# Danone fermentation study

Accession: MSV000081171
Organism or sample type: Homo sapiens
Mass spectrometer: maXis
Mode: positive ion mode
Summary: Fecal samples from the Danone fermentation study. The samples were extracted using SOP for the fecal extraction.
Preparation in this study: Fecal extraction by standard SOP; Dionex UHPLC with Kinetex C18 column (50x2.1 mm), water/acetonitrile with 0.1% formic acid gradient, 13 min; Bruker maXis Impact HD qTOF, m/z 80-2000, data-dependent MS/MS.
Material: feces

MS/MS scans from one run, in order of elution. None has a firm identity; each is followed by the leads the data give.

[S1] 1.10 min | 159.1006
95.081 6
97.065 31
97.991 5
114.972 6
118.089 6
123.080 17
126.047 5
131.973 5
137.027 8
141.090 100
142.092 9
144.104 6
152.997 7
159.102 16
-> Losses from the precursor: H2O to 141.090, 2 H2O to 123.080. By mass alone: 97.065 C6H9O+.

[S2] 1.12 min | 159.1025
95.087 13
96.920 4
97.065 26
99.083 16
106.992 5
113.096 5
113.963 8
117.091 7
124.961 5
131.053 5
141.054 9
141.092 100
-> Losses from the precursor: H2O to 141.092, CH2O2 + H2O to 95.087. By mass alone: 141.092 C8H13O2+, 117.091 C6H13O2+, 113.096 C7H13O+, 97.065 C6H9O+.

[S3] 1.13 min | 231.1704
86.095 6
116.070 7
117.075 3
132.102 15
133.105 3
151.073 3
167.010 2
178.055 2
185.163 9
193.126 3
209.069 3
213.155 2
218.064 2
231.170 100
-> C11H23N2O3+; most likely C11H22N2O3 as [M+H]+. No structure assigned.

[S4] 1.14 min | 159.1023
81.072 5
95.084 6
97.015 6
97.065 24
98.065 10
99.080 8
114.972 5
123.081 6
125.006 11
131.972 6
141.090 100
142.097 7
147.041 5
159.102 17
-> Tentative composition C8H15O3+. A better scan would help confirm this.

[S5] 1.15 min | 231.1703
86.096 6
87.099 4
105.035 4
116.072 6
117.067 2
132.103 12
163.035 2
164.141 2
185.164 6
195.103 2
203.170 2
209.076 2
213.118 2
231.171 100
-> C11H23N2O3+; most likely C11H22N2O3 as [M+H]+. No structure assigned.

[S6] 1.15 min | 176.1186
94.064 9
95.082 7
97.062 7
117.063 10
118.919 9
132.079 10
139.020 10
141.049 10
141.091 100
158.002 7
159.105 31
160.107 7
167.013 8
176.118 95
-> By mass alone: 94.064 C6H8N+.

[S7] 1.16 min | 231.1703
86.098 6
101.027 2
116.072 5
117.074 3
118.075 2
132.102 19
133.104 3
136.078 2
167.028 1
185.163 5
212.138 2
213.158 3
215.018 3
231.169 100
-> C11H23N2O3+; most likely C11H22N2O3 as [M+H]+. No structure assigned.

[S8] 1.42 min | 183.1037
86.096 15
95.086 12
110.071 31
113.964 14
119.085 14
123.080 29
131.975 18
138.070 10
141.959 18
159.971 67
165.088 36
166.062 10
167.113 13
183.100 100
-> Reads as inorganic or metal-containing ion. A better scan would help confirm this. Confidence 0.77.

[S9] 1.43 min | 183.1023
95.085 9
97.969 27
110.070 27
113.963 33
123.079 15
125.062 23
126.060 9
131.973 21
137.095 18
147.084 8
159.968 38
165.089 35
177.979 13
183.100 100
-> By mass alone: 95.085 C7H11+.

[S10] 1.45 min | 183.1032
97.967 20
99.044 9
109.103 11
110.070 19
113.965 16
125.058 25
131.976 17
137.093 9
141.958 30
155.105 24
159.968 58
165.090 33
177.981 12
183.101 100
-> Reads as inorganic or metal-containing ion. A better scan would help confirm this. Confidence 0.78.

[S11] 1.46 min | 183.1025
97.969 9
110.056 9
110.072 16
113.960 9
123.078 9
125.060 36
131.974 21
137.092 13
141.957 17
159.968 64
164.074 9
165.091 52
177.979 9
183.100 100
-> Reads as inorganic or metal-containing ion. A better scan would help confirm this. Confidence 0.78.

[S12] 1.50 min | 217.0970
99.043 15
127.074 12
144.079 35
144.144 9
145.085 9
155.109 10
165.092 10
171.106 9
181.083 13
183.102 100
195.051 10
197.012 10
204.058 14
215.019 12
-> Tentative composition C12H13N2O2+. Some main peaks are unassigned, so the spectrum may be mixed.

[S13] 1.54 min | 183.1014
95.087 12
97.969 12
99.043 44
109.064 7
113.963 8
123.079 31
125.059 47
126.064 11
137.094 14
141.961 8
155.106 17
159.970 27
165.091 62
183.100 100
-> C10H15O3+; most likely C10H14O3 as [M+H]+. No structure assigned. A better scan would help confirm this. Confidence 0.84.
Fragment ions: m/z 99.043 C5H7O2+; m/z 109.064 C7H9O+; m/z 125.059 C7H9O2+; m/z 155.106 C9H15O2+; m/z 165.091 C10H13O2+; m/z 183.100 C10H15O3+ (precursor)

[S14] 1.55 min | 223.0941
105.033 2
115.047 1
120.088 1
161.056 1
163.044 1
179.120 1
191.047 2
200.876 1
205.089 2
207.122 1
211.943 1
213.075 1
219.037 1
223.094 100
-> Tentative composition C10H16NaO4+. A better scan would help confirm this.

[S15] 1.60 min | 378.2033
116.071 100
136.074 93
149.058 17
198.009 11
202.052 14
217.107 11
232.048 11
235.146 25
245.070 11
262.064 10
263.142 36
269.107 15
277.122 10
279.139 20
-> C19H28N3O5+; most likely C19H27N3O5 as [M+H]+. No structure assigned. A better scan would help confirm this. Confidence 0.78.
Fragment ions: m/z 116.071 C5H10NO2+; m/z 149.058 C7H7N3O+•; m/z 217.107 C10H17O5+; m/z 232.048 C11H8N2O4+•; m/z 263.142 C17H17N3+•
Structure candidates for C19H27N3O5 [M+H]+, most likely first: Val-Tyr-Pro, CC(C)C(N)C(=O)NC(Cc1ccc(O)cc1)C(=O)N1CCCC1C(=O)O 0.17; Tyr-Val-Pro, CC(C)C(NC(=O)C(N)Cc1ccc(O)cc1)C(=O)N1CCCC1C(=O)O 0.12; other 0.71

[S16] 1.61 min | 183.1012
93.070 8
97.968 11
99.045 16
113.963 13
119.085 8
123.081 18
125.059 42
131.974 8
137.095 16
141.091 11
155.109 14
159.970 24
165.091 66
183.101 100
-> C10H15O3+; most likely C10H14O3 as [M+H]+. No structure assigned. Confidence 0.87.
Fragment ions: m/z 93.070 C7H9+; m/z 119.085 C9H11+; m/z 123.081 C8H11O+; m/z 125.059 C7H9O2+; m/z 137.095 C9H13O+; m/z 141.091 C8H13O2+; m/z 165.091 C10H13O2+; m/z 183.101 C10H15O3+ (precursor)

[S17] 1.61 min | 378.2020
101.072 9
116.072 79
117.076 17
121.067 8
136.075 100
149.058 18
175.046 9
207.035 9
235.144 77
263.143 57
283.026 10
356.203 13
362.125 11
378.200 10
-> C19H28N3O5+; most likely C19H27N3O5 as [M+H]+. No structure assigned. Class: Carboxylic acids and derivatives. Confidence 0.83.
Fragment ions: m/z 101.072 C4H9N2O+; m/z 136.075 C8H10NO+; m/z 149.058 C7H7N3O+•; m/z 235.144 C13H19N2O2+; m/z 378.200 C19H28N3O5+ (precursor)
Structure candidates for C19H27N3O5 [M+H]+, most likely first: Val-Tyr-Pro, CC(C)C(N)C(=O)NC(Cc1ccc(O)cc1)C(=O)N1CCCC1C(=O)O 0.21; Tyr-Val-Pro, CC(C)C(NC(=O)C(N)Cc1ccc(O)cc1)C(=O)N1CCCC1C(=O)O 0.14; other 0.65

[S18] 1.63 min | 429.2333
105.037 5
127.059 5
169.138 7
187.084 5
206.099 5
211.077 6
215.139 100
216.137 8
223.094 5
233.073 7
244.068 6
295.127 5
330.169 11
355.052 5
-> Tentative composition C19H33N4O7+. Confidence 0.57.
Fragment ions: m/z 215.139 C10H19N2O3+; m/z 295.127 C14H19N2O5+; m/z 330.169 C17H22N4O3+•

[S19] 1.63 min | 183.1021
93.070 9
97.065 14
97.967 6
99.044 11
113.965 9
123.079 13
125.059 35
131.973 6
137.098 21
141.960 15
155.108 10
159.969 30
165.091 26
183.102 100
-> C10H15O3+; most likely C10H14O3 as [M+H]+. No structure assigned.

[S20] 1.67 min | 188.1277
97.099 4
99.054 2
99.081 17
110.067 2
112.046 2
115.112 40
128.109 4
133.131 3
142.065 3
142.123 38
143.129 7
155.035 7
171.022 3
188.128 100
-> C9H18NO3+; most likely C9H17NO3 as [M+H]+. No structure assigned. A better scan would help confirm this. Confidence 0.78.
Fragment ions: m/z 99.081 C6H11O+; m/z 115.112 C7H15O+; m/z 142.123 C8H16NO+; m/z 188.128 C9H18NO3+ (precursor)

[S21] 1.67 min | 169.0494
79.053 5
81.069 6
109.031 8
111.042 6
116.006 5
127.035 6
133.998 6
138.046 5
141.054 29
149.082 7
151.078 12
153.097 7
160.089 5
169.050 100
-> C8H9O4+; most likely C8H8O4 as [M+H]+. No structure assigned.

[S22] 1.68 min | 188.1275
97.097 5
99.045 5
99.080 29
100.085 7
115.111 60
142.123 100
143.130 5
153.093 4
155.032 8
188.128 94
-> C9H18NO3+; most likely C9H17NO3 as [M+H]+. No structure assigned. A better scan would help confirm this. Confidence 0.79.
Fragment ions: m/z 99.045 C5H7O2+; m/z 99.080 C6H11O+; m/z 115.111 C7H15O+; m/z 142.123 C8H16NO+; m/z 188.128 C9H18NO3+ (precursor)

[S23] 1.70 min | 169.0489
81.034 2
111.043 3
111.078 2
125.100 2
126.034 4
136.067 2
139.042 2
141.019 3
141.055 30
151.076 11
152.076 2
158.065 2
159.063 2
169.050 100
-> C8H9O4+; most likely C8H8O4 as [M+H]+. No structure assigned. Confidence 0.86.
Fragment ions: m/z 81.034 C5H5O+; m/z 141.019 C6H5O4+; m/z 141.055 C7H9O3+; m/z 169.050 C8H9O4+ (precursor)
Structure candidates for C8H8O4 [M+H]+, most likely first: 2,6-Dimethoxyquinone, COC1=CC(=O)C=C(OC)C1=O 0.10; 3-hydroxy-4-methoxy-6-oxocyclohexa-2,4-diene-1-carbaldehyde, COC1=CC(=O)C(C=O)C=C1O 0.06; 3-methoxy-5-methylcyclohex-5-ene-1,2,4-trione, COC1C(=O)C(=O)C=C(C)C1=O 0.04; other 0.80

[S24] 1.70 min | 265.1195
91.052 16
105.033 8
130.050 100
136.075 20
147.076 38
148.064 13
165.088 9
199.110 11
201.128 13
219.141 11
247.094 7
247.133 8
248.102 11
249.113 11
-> By mass alone: 147.076 C5H11N2O3+, 136.075 C8H10NO+, 130.050 C5H8NO3+.

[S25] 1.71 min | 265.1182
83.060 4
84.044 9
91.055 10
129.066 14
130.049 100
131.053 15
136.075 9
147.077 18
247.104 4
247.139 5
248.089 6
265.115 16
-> Tentatively Phenylacetylglutamine, NC(=O)CCC(NC(=O)Cc1ccccc1)C(=O)O (C13H16N2O4, [M+H]+). Class: Carboxylic acids and derivatives. A better scan would help confirm this. Confidence 0.54.
Fragment ions: m/z 83.060 C4H7N2+; m/z 84.044 C4H6NO+; m/z 91.055 C7H7+; m/z 129.066 C5H9N2O2+; m/z 130.049 C5H8NO3+; m/z 136.075 C8H10NO+
Structure candidates for C13H16N2O4 [M+H]+, most likely first: Phenylacetylglutamine, NC(=O)CCC(NC(=O)Cc1ccccc1)C(=O)O 0.54; other 0.46

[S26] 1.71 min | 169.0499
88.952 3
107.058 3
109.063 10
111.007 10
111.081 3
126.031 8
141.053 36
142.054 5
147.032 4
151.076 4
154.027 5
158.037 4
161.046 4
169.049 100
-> Ion formula C8H9O4+; adduct and structure open. A better scan would help confirm this.

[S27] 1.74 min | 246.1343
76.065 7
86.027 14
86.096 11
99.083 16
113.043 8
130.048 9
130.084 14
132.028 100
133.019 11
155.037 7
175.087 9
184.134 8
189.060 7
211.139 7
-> Tentative composition C11H20NO5+. A better scan would help confirm this. Confidence 0.84.
Fragment ions: m/z 86.096 C5H12N+; m/z 132.028 C4H6NO4+

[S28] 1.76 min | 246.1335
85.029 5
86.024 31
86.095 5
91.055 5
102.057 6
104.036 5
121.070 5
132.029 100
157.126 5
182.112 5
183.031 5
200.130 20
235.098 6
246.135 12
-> Tentative composition C11H20NO5+. A better scan would help confirm this. Confidence 0.84.
Fragment ions: m/z 85.029 C4H5O2+; m/z 86.024 C3H4NO2+; m/z 91.055 C7H7+; m/z 132.029 C4H6NO4+; m/z 246.135 C11H20NO5+ (precursor)

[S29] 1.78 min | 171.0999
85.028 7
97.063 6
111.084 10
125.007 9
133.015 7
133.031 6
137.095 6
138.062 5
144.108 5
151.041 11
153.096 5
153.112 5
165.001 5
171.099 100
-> Tentative composition C7H16NaO3+. A better scan would help confirm this.
